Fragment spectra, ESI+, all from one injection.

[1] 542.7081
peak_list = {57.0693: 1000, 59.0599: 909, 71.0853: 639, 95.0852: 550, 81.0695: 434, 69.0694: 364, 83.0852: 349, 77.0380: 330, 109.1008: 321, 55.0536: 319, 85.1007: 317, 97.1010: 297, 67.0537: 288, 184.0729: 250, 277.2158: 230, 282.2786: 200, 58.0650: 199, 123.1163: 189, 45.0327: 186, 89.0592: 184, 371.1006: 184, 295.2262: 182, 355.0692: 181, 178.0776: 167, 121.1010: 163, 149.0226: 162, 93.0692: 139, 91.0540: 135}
Fragments with one fitting formula: 121.1010 C9H13+, 109.1008 C8H13+, 97.1010 C7H13+, 95.0852 C7H11+, 91.0540 C7H7+, 83.0852 C6H11+, 81.0695 C6H9+, 71.0853 C5H11+, 58.0650 C3H8N+. Formula: undetermined. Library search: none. Retention time: 15.9 min.

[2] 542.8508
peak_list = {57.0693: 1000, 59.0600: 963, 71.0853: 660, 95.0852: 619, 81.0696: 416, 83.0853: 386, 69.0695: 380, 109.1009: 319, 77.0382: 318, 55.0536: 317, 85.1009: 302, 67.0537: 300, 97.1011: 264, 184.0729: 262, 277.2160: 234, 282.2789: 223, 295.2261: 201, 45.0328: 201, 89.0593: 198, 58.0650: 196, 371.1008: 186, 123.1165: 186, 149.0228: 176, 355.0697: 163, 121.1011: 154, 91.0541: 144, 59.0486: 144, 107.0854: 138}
Fragments with one fitting formula: 123.1165 C9H15+, 121.1011 C9H13+, 109.1009 C8H13+, 107.0854 C8H11+, 97.1011 C7H13+, 95.0852 C7H11+, 91.0541 C7H7+, 85.1009 C6H13+, 83.0853 C6H11+, 81.0696 C6H9+, 77.0382 C6H5+, 71.0853 C5H11+, 69.0695 C5H9+, 59.0600 C2H7N2+, 58.0650 C3H8N+. Formula: undetermined. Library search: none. Retention time: 16.0 min.

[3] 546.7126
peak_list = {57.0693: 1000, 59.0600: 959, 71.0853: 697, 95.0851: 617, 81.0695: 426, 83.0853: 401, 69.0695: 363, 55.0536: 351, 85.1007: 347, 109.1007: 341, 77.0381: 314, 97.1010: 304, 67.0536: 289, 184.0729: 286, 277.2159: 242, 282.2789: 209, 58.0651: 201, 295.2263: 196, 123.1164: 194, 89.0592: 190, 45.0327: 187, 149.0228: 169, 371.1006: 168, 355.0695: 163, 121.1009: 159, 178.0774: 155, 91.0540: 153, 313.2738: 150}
Fragments with one fitting formula: 121.1009 C9H13+, 97.1010 C7H13+, 95.0851 C7H11+, 91.0540 C7H7+, 83.0853 C6H11+, 81.0695 C6H9+, 71.0853 C5H11+, 69.0695 C5H9+, 59.0600 C2H7N2+, 58.0651 C3H8N+. Formula: undetermined. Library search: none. Retention time: 16.0 min.

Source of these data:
Species named by the depositors: Water
Material: drinking water passive sampler extract
Method: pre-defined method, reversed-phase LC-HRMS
